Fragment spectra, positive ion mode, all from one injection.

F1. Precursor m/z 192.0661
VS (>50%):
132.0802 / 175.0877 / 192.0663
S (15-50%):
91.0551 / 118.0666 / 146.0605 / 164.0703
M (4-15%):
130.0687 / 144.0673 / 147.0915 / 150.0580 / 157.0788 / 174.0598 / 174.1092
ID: Ion formula probably C10H10NO3+. This scan alone may not settle the call. It comes off at 115 s.
Peak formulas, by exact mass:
  91.0551: C7H7+
  118.0666: C8H8N+ loss of C2H2O3
  146.0605: C9H8NO+ loss of CH2O2
  164.0703: C9H10NO2+ loss of CO
  192.0663: C10H10NO3+ (precursor)

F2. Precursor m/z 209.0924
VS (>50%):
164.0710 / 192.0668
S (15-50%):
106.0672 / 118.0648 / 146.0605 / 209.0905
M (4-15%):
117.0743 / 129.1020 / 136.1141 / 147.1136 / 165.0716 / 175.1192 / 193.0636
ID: [M+H]+ of C10H12N2O3; a weak lead is 2-[[(2S)-2-amino-2-phenylacetyl]amino]acetic acid, NC(C(=O)NCC(=O)O)c1ccccc1 or something close to it. Class: Carboxylic acids and derivatives. It comes off at 116 s.
Candidates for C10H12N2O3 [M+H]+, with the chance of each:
  2-[[(2S)-2-amino-2-phenylacetyl]amino]acetic acid, NC(C(=O)NCC(=O)O)c1ccccc1 (66%)
  something else (34%)
Peak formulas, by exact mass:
  118.0648: C8H8N+ loss of C2H5NO3
  146.0605: C9H8NO+ loss of CH5NO2
  164.0710: C9H10NO2+ loss of CH3NO
  192.0668: C10H10NO3+ loss of NH3
  209.0905: C10H13N2O3+ (precursor)

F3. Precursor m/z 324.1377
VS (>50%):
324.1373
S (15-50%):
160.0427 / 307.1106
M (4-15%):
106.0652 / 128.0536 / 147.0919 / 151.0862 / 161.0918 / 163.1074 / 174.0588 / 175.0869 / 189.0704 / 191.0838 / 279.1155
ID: Tentatively CC1(C)SC(CNC(=O)C(N)c2ccccc2)NC1C(=O)O (C15H21N3O3S, [M+H]+). It comes off at 116 s.
Candidates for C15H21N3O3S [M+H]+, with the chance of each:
  CC1(C)SC(CNC(=O)C(N)c2ccccc2)NC1C(=O)O (70%)
  something else (30%)
Peak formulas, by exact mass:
  106.0652: C7H8N+
  128.0536: C6H10NS+
  147.0919: C9H11N2+
  151.0862: C8H11N2O+
  160.0427: C6H10NO2S+
  161.0918: C6H13N2O3+
  163.1074: C6H15N2O3+
  174.0588: C7H12NO2S+
  175.0869: C10H11N2O+
  189.0704: C7H13N2O2S+
  191.0838: C7H15N2O2S+
  279.1155: C14H19N2O2S+ loss of CH3NO
  307.1106: C15H19N2O3S+ loss of NH3
  324.1373: C15H22N3O3S+ (precursor)

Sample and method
Organism: Mus musculus
Acquired on: maXis
Preparation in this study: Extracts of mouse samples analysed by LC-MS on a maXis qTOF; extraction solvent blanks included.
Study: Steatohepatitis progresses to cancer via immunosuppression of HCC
